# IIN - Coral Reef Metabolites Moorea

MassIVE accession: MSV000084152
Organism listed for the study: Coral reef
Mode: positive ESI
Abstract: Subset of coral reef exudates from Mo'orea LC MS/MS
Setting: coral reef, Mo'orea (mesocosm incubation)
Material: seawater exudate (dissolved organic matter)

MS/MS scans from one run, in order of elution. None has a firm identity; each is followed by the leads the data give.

{"SpectrumId": 1, "SelectedIonMz": 322.2741, "PrecursorCharge": "1+", "RtSec": 481, "peak_mz": [84.081, 93.070, 95.086, 98.060, 101.060, 105.070, 116.071, 118.086, 123.081, 129.018, 130.086, 133.102, 151.076, 152.108, 159.117, 166.159, 177.092, 184.133, 185.082, 186.149, 198.149, 203.107, 241.159, 245.154, 252.196, 254.212, 259.170, 269.155, 287.164, 290.143, 299.062, 304.161, 304.199, 305.139, 305.175, 322.275], "ab": [7, 6, 6, 9, 85, 5, 13, 57, 6, 7, 41, 7, 5, 5, 5, 8, 5, 55, 5, 49, 23, 5, 5, 8, 48, 100, 10, 6, 22, 5, 10, 5, 6, 8, 34, 97], "assignment": ["C5H10N+", "C7H9+", "C7H11+", "C5H8NO+", "C5H9O2+", "C8H9+", "C5H10NO2+", "C5H12NO2+", "C8H11O+", "", "C6H12NO2+", "C10H13+", "C9H11O2+", "C9H14NO+", "C12H15+", "C11H20N+", "C11H13O2+", "C10H18NO2+", "", "C10H20NO2+", "C11H20NO2+", "", "", "", "C15H26NO2+", "C15H28NO2+", "", "", "", "", "", "", "", "", "", "precursor"]}
Result: C20H36NO2+; most likely C20H35NO2 as [M+H]+. No structure assigned. Estimated probability 0.80.

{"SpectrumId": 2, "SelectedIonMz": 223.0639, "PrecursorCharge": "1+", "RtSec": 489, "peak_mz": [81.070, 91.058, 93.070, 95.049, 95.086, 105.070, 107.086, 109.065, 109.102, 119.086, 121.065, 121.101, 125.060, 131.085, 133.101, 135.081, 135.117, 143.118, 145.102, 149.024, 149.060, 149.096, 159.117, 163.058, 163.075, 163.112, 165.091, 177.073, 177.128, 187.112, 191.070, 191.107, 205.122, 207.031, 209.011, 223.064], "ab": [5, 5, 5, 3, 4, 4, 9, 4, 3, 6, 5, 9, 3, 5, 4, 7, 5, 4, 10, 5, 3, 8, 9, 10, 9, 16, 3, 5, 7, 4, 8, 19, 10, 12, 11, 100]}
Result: Small ions: 135.081 C9H11O+, 131.085 C10H11+, 121.065 C8H9O+, 119.086 C9H11+, 109.065 C7H9O+, 107.086 C8H11+, 105.070 C8H9+, 95.086 C7H11+, 95.049 C6H7O+, 93.070 C7H9+, 81.070 C6H9+. No formula scored well. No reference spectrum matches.

{"SpectrumId": 3, "SelectedIonMz": 265.1047, "RtSec": 496, "peak_mz": [81.070, 93.070, 95.086, 105.070, 107.086, 109.065, 109.101, 119.086, 121.101, 131.086, 133.101, 135.081, 139.075, 145.101, 147.117, 149.024, 149.097, 151.112, 159.081, 159.117, 163.112, 173.096, 173.132, 177.127, 187.112, 191.107, 205.087, 205.122, 215.107, 219.137, 220.171, 233.118, 233.153, 247.133, 247.170, 265.105], "ab": [6, 7, 8, 9, 6, 6, 6, 9, 7, 10, 8, 7, 6, 10, 8, 14, 6, 7, 6, 12, 6, 11, 7, 6, 13, 8, 6, 16, 6, 8, 7, 10, 8, 12, 10, 100], "assignment": ["C6H9+", "C7H9+", "C7H11+", "C8H9+", "C8H11+", "C7H9O+", "C8H13+", "C9H11+", "C9H13+", "C10H11+", "C10H13+", "C9H11O+", "C8H11O2+", "C11H13+", "C11H15+", "", "C10H13O+", "C10H15O+", "C11H11O+", "", "C11H15O+", "C12H13O+", "", "", "", "C12H15O2+", "C12H13O3+", "", "", "", "", "", "", "", "", "precursor"]}
Result: Tentative composition C12H18NaO5+. Estimated probability 0.75.

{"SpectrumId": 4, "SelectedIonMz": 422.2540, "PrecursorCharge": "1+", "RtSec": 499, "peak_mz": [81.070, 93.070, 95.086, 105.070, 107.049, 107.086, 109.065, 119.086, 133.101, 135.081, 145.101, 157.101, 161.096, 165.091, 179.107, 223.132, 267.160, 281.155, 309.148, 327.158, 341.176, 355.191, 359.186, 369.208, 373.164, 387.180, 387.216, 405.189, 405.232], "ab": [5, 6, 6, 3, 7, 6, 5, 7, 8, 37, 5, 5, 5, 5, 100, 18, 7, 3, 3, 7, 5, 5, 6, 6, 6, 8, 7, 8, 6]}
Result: Formula candidates: C23H36NO6+, score 0.57. If C23H36NO6+: peaks explained: 387.216 C23H31O5+, 359.186 C21H27O5+, 355.191 C22H27O4+, 341.176 C21H25O4+, 267.160 C15H23O4+, 223.132 C13H19O3+, 179.107 C11H15O2+, 165.091 C10H13O2+, 161.096 C11H13O+, 157.101 C12H13+, 145.101 C11H13+, 135.081 C9H11O+, 133.101 C10H13+, 119.086 C9H11+, 109.065 C7H9O+, 107.086 C8H11+, 107.049 C7H7O+, 95.086 C7H11+, 93.070 C7H9+, 81.070 C6H9+. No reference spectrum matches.

{"SpectrumId": 5, "SelectedIonMz": 332.1856, "PrecursorCharge": "1+", "RtSec": 502, "peak_mz": [81.070, 83.049, 93.070, 95.085, 97.065, 105.070, 107.086, 109.065, 109.101, 119.085, 121.101, 133.101, 135.080, 143.086, 145.102, 147.044, 147.081, 149.060, 149.096, 159.117, 177.128, 187.112, 205.122, 219.138, 223.133, 233.118, 237.149, 241.123, 265.143, 283.154, 287.127, 291.159, 300.159, 314.181, 315.159, 332.187], "ab": [6, 5, 14, 11, 5, 5, 11, 10, 9, 5, 13, 5, 11, 5, 9, 14, 5, 14, 5, 5, 6, 9, 13, 9, 12, 11, 10, 5, 20, 14, 18, 5, 6, 5, 5, 100], "assignment": ["C6H9+", "C5H7O+", "C7H9+", "C7H11+", "C6H9O+", "C8H9+", "C8H11+", "C7H9O+", "C8H13+", "C9H11+", "C9H13+", "C10H13+", "C9H11O+", "C11H11+", "C11H13+", "C9H7O2+", "C10H11O+", "C9H9O2+", "C10H13O+", "C12H15+", "C12H17O+", "C13H15O+", "C13H17O2+", "C14H19O2+", "C13H19O3+", "C14H17O3+", "C14H21O3+", "C16H17O2+", "C15H21O4+", "", "C17H19O4+", "C17H23O4+", "C18H22NO3+", "", "C19H23O4+", "precursor"]}
Result: Tentative composition C19H26NO4+. Estimated probability 0.81.

{"SpectrumId": 6, "SelectedIonMz": 385.1473, "PrecursorCharge": "1+", "RtSec": 502, "peak_mz": [79.054, 81.070, 93.070, 95.049, 95.085, 97.065, 99.044, 101.060, 105.070, 107.085, 109.101, 119.086, 121.101, 123.117, 131.085, 133.101, 135.080, 143.086, 145.101, 147.081, 147.117, 153.091, 157.101, 159.080, 161.096, 171.117, 191.107, 225.074, 229.033, 229.122, 283.078, 285.094, 311.110, 329.085, 350.205, 385.148], "ab": [2, 3, 3, 3, 3, 3, 2, 9, 3, 3, 3, 4, 3, 2, 3, 2, 3, 2, 4, 1, 2, 2, 3, 1, 3, 3, 1, 3, 3, 2, 4, 43, 3, 4, 2, 100], "assignment": ["C6H7+", "C6H9+", "C7H9+", "C6H7O+", "C7H11+", "C6H9O+", "C5H7O2+", "C5H9O2+", "C8H9+", "C8H11+", "C8H13+", "C9H11+", "C9H13+", "C9H15+", "C10H11+", "C10H13+", "C9H11O+", "C11H11+", "C11H13+", "", "C11H15+", "C9H13O2+", "C12H13+", "", "C11H13O+", "C13H15+", "", "C9H14NaO5+", "C7H10NaO7+", "C15H17O2+", "", "C11H18NaO7+", "C13H20NaO7+", "C12H18NaO9+", "", "precursor"]}
Result: Tentative composition C16H26NaO9+. This ion alone may not settle the call. Estimated probability 0.73.

{"SpectrumId": 7, "SelectedIonMz": 172.1697, "PrecursorCharge": "1+", "RtSec": 502, "peak_mz": [84.089, 89.071, 90.074, 95.085, 96.044, 109.101, 112.076, 116.107, 130.050, 130.086, 130.159, 130.967, 148.945, 148.977, 172.170], "ab": [1, 5, 1, 1, 1, 3, 1, 17, 1, 1, 16, 1, 1, 3, 100], "assignment": ["", "", "", "C7H11+", "", "C8H13+", "", "C6H14NO+", "", "", "C8H20N+", "", "", "", "precursor"]}
Result: C10H22NO+; most likely C10H21NO as [M+H]+. No structure assigned. Likely class: Carboxylic acids and derivatives. A better scan would help confirm this. Estimated probability 0.91.
Structure candidates for C10H21NO [M+H]+, most likely first: 0.16 N,N-Dibutylacetamide, CCCCN(CCCC)C(C)=O; 0.84 something else

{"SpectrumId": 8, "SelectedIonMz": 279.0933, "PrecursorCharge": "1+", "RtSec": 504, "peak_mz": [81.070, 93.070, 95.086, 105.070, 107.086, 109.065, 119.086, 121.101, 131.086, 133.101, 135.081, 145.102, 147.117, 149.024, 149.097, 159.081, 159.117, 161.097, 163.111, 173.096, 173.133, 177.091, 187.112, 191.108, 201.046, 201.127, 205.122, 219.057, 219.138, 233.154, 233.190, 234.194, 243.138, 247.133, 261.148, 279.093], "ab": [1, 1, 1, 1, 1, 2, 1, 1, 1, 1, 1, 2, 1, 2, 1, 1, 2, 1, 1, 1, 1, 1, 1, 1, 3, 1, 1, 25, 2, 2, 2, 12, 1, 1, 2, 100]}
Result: Tentative composition C18H16OP+.

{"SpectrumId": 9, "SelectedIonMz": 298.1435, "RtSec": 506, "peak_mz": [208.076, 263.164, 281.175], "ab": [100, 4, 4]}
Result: Formula candidates: C18H20NO3+, score 0.85. Top candidate: [M+H]+ of C18H19NO3. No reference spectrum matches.

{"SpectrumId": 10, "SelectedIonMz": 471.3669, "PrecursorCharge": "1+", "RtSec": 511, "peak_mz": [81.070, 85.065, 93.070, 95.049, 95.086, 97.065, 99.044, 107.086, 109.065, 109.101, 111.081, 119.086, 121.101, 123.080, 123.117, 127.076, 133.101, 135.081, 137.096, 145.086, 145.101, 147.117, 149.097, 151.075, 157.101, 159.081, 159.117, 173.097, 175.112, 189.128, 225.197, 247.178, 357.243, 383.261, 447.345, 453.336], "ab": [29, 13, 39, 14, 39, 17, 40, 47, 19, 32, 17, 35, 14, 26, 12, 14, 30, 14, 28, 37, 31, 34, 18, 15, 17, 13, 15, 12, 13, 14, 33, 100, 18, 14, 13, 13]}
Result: Small ions: 159.117 C12H15+, 157.101 C12H13+, 147.117 C11H15+, 145.101 C11H13+, 145.086 C7H13O3+, 137.096 C9H13O+, 135.081 C9H11O+, 133.101 C10H13+, 127.076 C7H11O2+, 123.117 C9H15+, 123.080 C8H11O+, 121.101 C9H13+, 119.086 C9H11+, 111.081 C7H11O+, 109.101 C8H13+, 109.065 C7H9O+, 107.086 C8H11+, 99.044 C5H7O2+, 97.065 C6H9O+, 95.086 C7H11+, 95.049 C6H7O+, 93.070 C7H9+, 85.065 C5H9O+, 81.070 C6H9+. No formula scored well. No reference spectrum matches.

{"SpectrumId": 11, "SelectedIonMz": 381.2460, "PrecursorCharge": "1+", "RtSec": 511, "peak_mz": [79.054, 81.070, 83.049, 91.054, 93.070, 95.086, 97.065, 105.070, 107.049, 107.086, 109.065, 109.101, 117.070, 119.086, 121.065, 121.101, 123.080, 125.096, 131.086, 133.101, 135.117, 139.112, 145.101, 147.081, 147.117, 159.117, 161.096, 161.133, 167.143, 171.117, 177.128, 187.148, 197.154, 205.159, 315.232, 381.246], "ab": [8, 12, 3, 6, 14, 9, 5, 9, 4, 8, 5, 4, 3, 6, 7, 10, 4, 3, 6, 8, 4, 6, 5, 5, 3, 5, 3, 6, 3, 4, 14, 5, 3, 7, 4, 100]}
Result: Formula candidates: C22H37O3S+, score 0.54. If C22H37O3S+: peaks explained: 315.232 C21H31O2+, 205.159 C14H21O+, 197.154 C12H21O2+, 187.148 C14H19+, 177.128 C12H17O+, 171.117 C13H15+, 167.143 C11H19O+, 161.133 C12H17+, 161.096 C11H13O+, 159.117 C12H15+, 147.117 C11H15+, 147.081 C10H11O+, 145.101 C11H13+, 139.112 C9H15O+, 135.117 C10H15+, 133.101 C10H13+, 131.086 C10H11+, 125.096 C8H13O+, 123.080 C8H11O+, 121.101 C9H13+, 121.065 C8H9O+, 119.086 C9H11+, 117.070 C9H9+, 109.101 C8H13+, 109.065 C7H9O+, 107.086 C8H11+, 107.049 C7H7O+, 105.070 C8H9+, 97.065 C6H9O+, 95.086 C7H11+, 93.070 C7H9+, 91.054 C7H7+, 83.049 C5H7O+, 81.070 C6H9+, 79.054 C6H7+. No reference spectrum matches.

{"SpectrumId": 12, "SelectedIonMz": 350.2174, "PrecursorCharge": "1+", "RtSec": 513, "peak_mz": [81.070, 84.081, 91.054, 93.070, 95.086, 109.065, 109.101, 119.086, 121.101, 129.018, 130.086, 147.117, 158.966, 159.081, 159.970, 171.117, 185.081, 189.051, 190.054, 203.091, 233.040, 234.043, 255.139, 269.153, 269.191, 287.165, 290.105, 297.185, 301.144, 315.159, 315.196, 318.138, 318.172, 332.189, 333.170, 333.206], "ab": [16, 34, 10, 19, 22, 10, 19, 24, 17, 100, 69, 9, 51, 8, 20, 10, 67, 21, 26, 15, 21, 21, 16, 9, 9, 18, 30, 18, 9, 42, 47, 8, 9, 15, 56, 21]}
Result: Tentative composition C16H32NO7+.

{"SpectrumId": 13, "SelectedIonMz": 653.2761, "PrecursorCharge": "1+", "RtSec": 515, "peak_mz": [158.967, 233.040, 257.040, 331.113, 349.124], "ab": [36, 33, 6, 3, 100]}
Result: Formula candidates: C29H50O12PS+, score 0.67. Top candidate: [M+H]+ of C29H49O12PS. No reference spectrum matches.

{"SpectrumId": 14, "SelectedIonMz": 309.1307, "PrecursorCharge": "1+", "RtSec": 518, "peak_mz": [81.070, 93.070, 95.086, 107.086, 109.065, 109.101, 119.086, 121.101, 123.081, 133.101, 135.081, 145.054, 145.102, 147.117, 149.096, 159.117, 161.097, 171.117, 175.076, 175.111, 189.092, 189.128, 203.107, 203.144, 217.122, 227.133, 231.138, 245.118, 249.148, 259.133, 273.186, 277.144, 277.227, 291.160, 291.196, 309.132], "ab": [3, 3, 4, 5, 3, 3, 4, 4, 4, 4, 3, 10, 3, 3, 3, 3, 3, 4, 3, 3, 2, 4, 3, 3, 4, 17, 5, 3, 4, 3, 3, 5, 7, 3, 4, 100], "assignment": ["C6H9+", "C7H9+", "C7H11+", "C8H11+", "C7H9O+", "C8H13+", "C9H11+", "C9H13+", "C8H11O+", "C10H13+", "C9H11O+", "", "C11H13+", "C11H15+", "C10H13O+", "C12H15+", "C11H13O+", "C13H15+", "C11H11O2+", "C12H15O+", "C12H13O2+", "C13H17O+", "C13H15O2+", "", "C14H17O2+", "", "", "", "", "", "", "", "", "", "", "precursor"]}
Result: C14H22NaO6+; most likely C14H22O6 as [M+Na]+. No structure assigned. This ion alone may not settle the call. Estimated probability 0.71.

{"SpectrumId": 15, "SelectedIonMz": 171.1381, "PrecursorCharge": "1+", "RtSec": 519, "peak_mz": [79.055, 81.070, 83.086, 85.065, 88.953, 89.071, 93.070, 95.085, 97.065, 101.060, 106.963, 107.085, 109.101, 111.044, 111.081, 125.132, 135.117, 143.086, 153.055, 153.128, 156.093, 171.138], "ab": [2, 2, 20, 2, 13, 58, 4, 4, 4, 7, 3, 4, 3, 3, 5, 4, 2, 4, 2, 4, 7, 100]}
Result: C10H19O2+; most likely C10H18O2 as [M+H]+. No structure assigned.

{"SpectrumId": 16, "SelectedIonMz": 304.1753, "PrecursorCharge": "1+", "RtSec": 520, "peak_mz": [113.060, 147.044, 149.060, 223.112, 241.123, 241.179, 242.183, 263.164, 269.117, 287.128], "ab": [100, 14, 3, 18, 6, 3, 22, 5, 4, 6], "assignment": ["C6H9O2+", "C9H7O2+", "", "", "", "", "", "", "", ""]}
Result: Tentative composition C14H26NO6+. Likely class: Carboxylic acids and derivatives. Estimated probability 0.57.
Structure candidates for C14H22O6 [M+NH4]+, most likely first: 0.45 C=C(C)C(=O)OCCOCCOCCOC(=O)C(=C)C; 0.55 something else
